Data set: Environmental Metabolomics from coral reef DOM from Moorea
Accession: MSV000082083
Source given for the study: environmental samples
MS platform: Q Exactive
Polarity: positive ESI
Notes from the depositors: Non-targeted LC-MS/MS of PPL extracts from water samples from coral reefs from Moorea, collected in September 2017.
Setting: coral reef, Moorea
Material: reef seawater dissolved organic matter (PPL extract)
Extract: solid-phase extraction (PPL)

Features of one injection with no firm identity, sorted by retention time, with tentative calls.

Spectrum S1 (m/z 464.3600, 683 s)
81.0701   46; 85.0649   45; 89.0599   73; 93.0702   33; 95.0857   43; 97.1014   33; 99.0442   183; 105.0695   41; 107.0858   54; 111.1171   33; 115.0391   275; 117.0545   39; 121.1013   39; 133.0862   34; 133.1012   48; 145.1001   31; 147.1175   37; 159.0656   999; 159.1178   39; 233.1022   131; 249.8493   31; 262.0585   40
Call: C24H50NO7+; most likely C24H46O7 as [M+NH4]+. No structure assigned.
Peak formulas, by exact mass: 233.1022 C10H17O6+; 159.0656 C7H11O4+; 133.1012 C10H13+; 115.0391 C5H7O3+; 107.0858 C8H11+; 105.0695 C8H9+; 99.0442 C5H7O2+; 95.0857 C7H11+; 85.0649 C5H9O+; 81.0701 C6H9+

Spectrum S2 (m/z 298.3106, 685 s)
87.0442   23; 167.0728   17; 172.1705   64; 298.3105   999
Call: C19H40NO+; most likely C19H39NO as [M+H]+. No structure assigned.
Peak formulas, by exact mass: 298.3105 precursor; 172.1705 C10H22NO+
Chance of each structure for C19H39NO [M+H]+: 0.15 N-(7-methyloctyl)decanamide, CCCCCCCCCC(=O)NCCCCCCC(C)C; 0.05 N-nonyldecanamide, CCCCCCCCCNC(=O)CCCCCCCCC; 0.04 8-methyl-N-(7-methyloctyl)nonanamide, CC(C)CCCCCCNC(=O)CCCCCCC(C)C; 0.76 not listed

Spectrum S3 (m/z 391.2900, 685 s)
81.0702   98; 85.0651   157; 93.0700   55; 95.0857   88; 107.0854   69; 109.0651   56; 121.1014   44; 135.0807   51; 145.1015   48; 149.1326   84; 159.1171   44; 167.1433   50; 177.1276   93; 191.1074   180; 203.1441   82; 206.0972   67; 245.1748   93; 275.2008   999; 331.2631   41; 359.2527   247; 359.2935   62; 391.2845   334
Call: By mass alone: 149.1326 C11H17+, 135.0807 C9H11O+, 109.0651 C7H9O+, 107.0854 C8H11+, 95.0857 C7H11+, 93.0700 C7H9+, 85.0651 C5H9O+, 81.0702 C6H9+.

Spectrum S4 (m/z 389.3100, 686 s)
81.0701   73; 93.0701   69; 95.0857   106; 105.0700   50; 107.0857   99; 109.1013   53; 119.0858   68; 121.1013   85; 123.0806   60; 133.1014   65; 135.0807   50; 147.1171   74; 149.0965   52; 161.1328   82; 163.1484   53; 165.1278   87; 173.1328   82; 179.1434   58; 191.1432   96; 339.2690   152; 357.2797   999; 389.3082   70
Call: By mass alone: 173.1328 C13H17+, 165.1278 C11H17O+, 163.1484 C12H19+, 161.1328 C12H17+, 149.0965 C10H13O+, 147.1171 C11H15+, 133.1014 C10H13+, 123.0806 C8H11O+, 121.1013 C9H13+, 119.0858 C9H11+, 109.1013 C8H13+, 107.0857 C8H11+, 95.0857 C7H11+, 93.0701 C7H9+, 81.0701 C6H9+.

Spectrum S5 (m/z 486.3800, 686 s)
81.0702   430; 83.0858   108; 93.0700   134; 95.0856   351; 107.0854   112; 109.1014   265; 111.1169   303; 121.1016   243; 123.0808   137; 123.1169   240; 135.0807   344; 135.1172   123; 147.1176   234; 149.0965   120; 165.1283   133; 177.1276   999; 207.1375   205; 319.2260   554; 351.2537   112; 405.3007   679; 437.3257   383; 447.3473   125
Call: Ion formula probably C27H52NO6+. This scan alone may not settle the call.
Peak formulas, by exact mass: 437.3257 C26H45O5+; 405.3007 C25H41O4+; 207.1375 C13H19O2+; 177.1276 C12H17O+; 165.1283 C11H17O+; 149.0965 C10H13O+; 147.1176 C11H15+; 135.1172 C10H15+; 135.0807 C9H11O+; 123.1169 C9H15+; 123.0808 C8H11O+; 121.1016 C9H13+; 111.1169 C8H15+; 109.1014 C8H13+; 107.0854 C8H11+; 95.0856 C7H11+; 93.0700 C7H9+; 83.0858 C6H11+; 81.0702 C6H9+

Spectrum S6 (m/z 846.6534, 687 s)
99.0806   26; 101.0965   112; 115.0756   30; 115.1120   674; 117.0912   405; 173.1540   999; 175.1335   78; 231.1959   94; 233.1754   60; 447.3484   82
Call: C43H92NO14+; most likely C43H88O14 as [M+NH4]+. No structure assigned. Class: Organooxygen compounds.
Peak formulas, by exact mass: 447.3484 C28H47O4+; 233.1754 C12H25O4+; 231.1959 C13H27O3+; 175.1335 C9H19O3+; 173.1540 C10H21O2+; 117.0912 C6H13O2+; 115.1120 C7H15O+; 101.0965 C6H13O+
Chance of each structure for C43H88O14 [M+NH4]+: 0.17 CCCCOCC(C)OCC(C)OCC(C)OCC(C)OCC(C)OCC(C)OCC(C)OCC(C)OCC(C)OCC(C)OCC(C)OCC(C)OCC(C)O (in silico); 0.09 CCCCOC(C)COC(C)COC(C)COC(C)COC(C)COC(C)COC(C)COC(C)COC(C)COC(C)COC(C)COC(C)COC(C)CO; 0.74 not listed

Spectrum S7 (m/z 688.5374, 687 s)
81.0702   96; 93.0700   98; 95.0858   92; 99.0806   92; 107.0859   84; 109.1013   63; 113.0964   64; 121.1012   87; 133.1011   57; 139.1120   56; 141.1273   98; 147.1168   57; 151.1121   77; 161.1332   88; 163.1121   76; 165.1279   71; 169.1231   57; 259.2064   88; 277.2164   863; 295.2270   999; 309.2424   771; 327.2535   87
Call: Ranked ion formulas (unconfirmed): C38H74NO9+ (score 0.76, explains 93%). Top candidate: [M+H]+ of C38H73NO9. If C38H74NO9+: main product ions: 327.2535 C19H35O4+, 309.2424 C19H33O3+, 295.2270 C18H31O3+, 277.2164 C18H29O2+, 259.2064 C18H27O+, 169.1231 C10H17O2+, 165.1279 C11H17O+, 163.1121 C11H15O+, 161.1332 C12H17+, 151.1121 C10H15O+, 147.1168 C11H15+, 141.1273 C9H17O+, 139.1120 C9H15O+, 133.1011 C10H13+, 121.1012 C9H13+, 113.0964 C7H13O+, 109.1013 C8H13+, 107.0859 C8H11+, 99.0806 C6H11O+, 95.0858 C7H11+, 93.0700 C7H9+, 81.0702 C6H9+.

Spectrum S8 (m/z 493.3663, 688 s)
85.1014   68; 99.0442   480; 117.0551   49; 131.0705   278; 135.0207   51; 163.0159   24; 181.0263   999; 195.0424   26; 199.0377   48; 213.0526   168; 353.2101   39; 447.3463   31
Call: Ranked ion formulas (unconfirmed): C26H54O6P+ (score 0.71, explains 91%). Top candidate: [M+H]+ of C26H53O6P. If C26H54O6P+: peaks explained: 213.0526 C6H14O6P+, 199.0377 C5H12O6P+, 181.0263 C5H10O5P+, 135.0207 C4H8O3P+, 131.0705 C6H11O3+, 117.0551 C5H9O3+, 99.0442 C5H7O2+, 85.1014 C6H13+.

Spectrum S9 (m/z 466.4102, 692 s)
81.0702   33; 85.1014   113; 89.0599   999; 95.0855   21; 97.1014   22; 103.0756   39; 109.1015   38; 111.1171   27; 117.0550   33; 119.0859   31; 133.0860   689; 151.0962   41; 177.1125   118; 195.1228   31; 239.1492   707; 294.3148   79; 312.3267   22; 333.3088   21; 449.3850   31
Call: [M+NH4]+ of C25H52O6; a weak lead is CCCCCCCCCCCCCCCOCCOCCOCCOCCOCCO or something close to it. Class: Organooxygen compounds.
Peak formulas, by exact mass: 239.1492 C10H23O6+; 151.0962 C6H15O4+; 85.1014 C6H13+
Chance of each structure for C25H52O6 [M+NH4]+: 0.52 CCCCCCCCCCCCCCCOCCOCCOCCOCCOCCO; 0.48 not listed

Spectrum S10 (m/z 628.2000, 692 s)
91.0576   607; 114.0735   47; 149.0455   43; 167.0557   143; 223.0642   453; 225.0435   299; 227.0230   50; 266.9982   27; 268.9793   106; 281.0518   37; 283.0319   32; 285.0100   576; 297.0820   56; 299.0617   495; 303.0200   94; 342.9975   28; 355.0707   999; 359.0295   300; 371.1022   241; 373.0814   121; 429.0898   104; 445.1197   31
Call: Reads as siloxane background ion.

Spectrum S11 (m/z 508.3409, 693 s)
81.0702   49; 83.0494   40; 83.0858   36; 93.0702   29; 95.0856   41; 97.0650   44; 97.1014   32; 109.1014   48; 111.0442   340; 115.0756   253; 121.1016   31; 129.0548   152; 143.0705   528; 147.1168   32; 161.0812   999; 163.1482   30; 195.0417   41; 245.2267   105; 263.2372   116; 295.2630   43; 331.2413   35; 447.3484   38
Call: Ranked ion formulas (unconfirmed): C25H51NO7P+ (score 0.40, explains 97%). By mass alone: 161.0812 C7H13O4+, 143.0705 C7H11O3+, 129.0548 C6H9O3+, 115.0756 C6H11O2+, 111.0442 C6H7O2+.

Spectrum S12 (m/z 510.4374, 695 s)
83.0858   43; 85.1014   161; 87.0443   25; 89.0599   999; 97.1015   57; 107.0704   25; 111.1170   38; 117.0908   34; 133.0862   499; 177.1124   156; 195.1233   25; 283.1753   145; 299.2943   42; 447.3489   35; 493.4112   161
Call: [M+NH4]+ of C27H56O7; a weak lead is CCCCCCCCCCCCCCCOCCOCCOCCOCCOCCOCCO or something close to it. Class: Organooxygen compounds.
Peak formulas, by exact mass: 493.4112 C27H57O7+; 283.1753 C12H27O7+; 97.1015 C7H13+; 85.1014 C6H13+; 83.0858 C6H11+
Chance of each structure for C27H56O7 [M+NH4]+: 0.51 CCCCCCCCCCCCCCCOCCOCCOCCOCCOCCOCCO; 0.49 not listed

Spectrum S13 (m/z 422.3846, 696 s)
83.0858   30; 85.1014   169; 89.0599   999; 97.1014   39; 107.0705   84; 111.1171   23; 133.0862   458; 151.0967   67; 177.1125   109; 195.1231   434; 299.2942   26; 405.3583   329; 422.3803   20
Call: [M+NH4]+ of C23H48O5; a weak lead is 2-[2-[2-(2-pentadecoxyethoxy)ethoxy]ethoxy]ethanol, CCCCCCCCCCCCCCCOCCOCCOCCOCCO or something close to it. Class: Organooxygen compounds.
Peak formulas, by exact mass: 422.3803 precursor; 405.3583 C23H49O5+; 195.1231 C8H19O5+; 151.0967 C6H15O4+; 107.0705 C4H11O3+; 85.1014 C6H13+
Chance of each structure for C23H48O5 [M+NH4]+: 0.52 2-[2-[2-(2-pentadecoxyethoxy)ethoxy]ethoxy]ethanol, CCCCCCCCCCCCCCCOCCOCCOCCOCCO; 0.48 not listed

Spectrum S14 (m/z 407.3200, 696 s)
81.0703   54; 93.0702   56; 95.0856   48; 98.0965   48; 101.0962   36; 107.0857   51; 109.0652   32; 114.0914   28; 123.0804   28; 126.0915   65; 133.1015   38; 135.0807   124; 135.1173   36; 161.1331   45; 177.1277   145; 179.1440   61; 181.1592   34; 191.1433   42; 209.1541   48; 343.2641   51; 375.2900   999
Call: By mass alone: 135.0807 C9H11O+, 126.0915 C7H12NO+, 107.0857 C8H11+, 93.0702 C7H9+, 81.0703 C6H9+.

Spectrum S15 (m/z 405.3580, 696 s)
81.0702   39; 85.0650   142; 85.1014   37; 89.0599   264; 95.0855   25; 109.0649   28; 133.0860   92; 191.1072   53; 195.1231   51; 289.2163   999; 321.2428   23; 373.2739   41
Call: C23H49O5+; most likely C23H48O5 as [M+H]+. No structure assigned. Much of the strong signal is not assigned to this ion.

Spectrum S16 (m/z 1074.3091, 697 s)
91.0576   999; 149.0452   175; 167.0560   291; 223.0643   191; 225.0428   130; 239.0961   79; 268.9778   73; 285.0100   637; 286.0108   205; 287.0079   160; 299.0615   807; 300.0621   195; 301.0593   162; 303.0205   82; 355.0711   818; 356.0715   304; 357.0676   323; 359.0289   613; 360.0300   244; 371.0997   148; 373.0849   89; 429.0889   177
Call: Reads as siloxane background ion.

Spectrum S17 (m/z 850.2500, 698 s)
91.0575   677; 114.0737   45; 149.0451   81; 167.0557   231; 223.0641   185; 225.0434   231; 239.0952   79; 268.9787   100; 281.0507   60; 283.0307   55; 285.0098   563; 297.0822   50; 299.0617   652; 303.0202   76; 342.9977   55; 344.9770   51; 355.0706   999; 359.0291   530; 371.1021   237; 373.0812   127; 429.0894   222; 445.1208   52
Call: Reads as siloxane background ion.

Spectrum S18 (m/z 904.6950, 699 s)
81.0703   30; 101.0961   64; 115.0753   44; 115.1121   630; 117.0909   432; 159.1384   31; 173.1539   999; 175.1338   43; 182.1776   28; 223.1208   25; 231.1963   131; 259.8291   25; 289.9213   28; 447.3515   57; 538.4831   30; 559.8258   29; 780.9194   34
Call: Ion formula probably C46H98NO15+.
Peak formulas, by exact mass: 231.1963 C13H27O3+; 175.1338 C9H19O3+; 173.1539 C10H21O2+; 117.0909 C6H13O2+; 115.1121 C7H15O+; 115.0753 C6H11O2+; 101.0961 C6H13O+
Chance of each structure for C46H94O15 [M+NH4]+: 0.43 CCCCOCC(C)OCC(C)OCC(C)OCC(C)OCC(C)OCC(C)OCC(C)OCC(C)OCC(C)OCC(C)OCC(C)OCC(C)OCC(C)OCC(C)O; 0.09 CCCCOC(C)COC(C)COC(C)COC(C)COC(C)COC(C)COC(C)COC(C)COC(C)COC(C)COC(C)COC(C)COC(C)COC(C)CO; 0.48 not listed

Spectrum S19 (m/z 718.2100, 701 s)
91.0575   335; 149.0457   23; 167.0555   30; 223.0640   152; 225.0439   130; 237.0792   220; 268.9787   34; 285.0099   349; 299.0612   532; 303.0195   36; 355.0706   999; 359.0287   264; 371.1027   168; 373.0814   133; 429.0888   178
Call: Reads as siloxane background ion.

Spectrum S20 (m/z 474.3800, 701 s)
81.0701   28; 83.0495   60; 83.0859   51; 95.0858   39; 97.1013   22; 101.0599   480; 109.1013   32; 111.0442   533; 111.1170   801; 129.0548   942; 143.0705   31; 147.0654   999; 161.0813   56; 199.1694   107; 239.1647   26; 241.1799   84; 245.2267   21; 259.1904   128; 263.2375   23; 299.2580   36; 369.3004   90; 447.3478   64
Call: C26H52NO6+; most likely C26H48O6 as [M+NH4]+. No structure assigned. Class: Fatty Acyls.
Peak formulas, by exact mass: 369.3004 C22H41O4+; 259.1904 C14H27O4+; 241.1799 C14H25O3+; 199.1694 C12H23O2+; 161.0813 C7H13O4+; 147.0654 C6H11O4+; 129.0548 C6H9O3+; 111.1170 C8H15+; 111.0442 C6H7O2+; 101.0599 C5H9O2+; 83.0859 C6H11+; 83.0495 C5H7O+

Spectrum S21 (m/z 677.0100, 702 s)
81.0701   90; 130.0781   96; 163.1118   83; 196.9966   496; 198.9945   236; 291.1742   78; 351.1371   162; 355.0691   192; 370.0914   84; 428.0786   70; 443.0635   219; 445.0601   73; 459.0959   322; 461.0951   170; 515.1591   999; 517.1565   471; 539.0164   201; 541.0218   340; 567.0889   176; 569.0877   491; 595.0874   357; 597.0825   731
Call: By mass alone: 163.1118 C11H15O+, 81.0701 C6H9+.

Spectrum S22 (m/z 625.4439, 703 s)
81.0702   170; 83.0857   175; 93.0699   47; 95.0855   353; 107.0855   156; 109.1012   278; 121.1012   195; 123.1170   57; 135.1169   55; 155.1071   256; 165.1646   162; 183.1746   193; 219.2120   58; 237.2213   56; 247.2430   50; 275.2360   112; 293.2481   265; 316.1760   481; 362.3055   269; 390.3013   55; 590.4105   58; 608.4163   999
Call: C34H61N2O8+; most likely C34H57NO8 as [M+NH4]+. No structure assigned.
Peak formulas, by exact mass: 608.4163 C34H58NO8+; 390.3013 C24H40NO3+; 362.3055 C23H40NO2+; 316.1760 C15H26NO6+; 293.2481 C19H33O2+; 247.2430 C18H31+; 237.2213 C16H29O+; 183.1746 C12H23O+; 165.1646 C12H21+; 155.1071 C9H15O2+; 135.1169 C10H15+; 123.1170 C9H15+; 121.1012 C9H13+; 109.1012 C8H13+; 107.0855 C8H11+; 95.0855 C7H11+; 93.0699 C7H9+; 83.0857 C6H11+; 81.0702 C6H9+
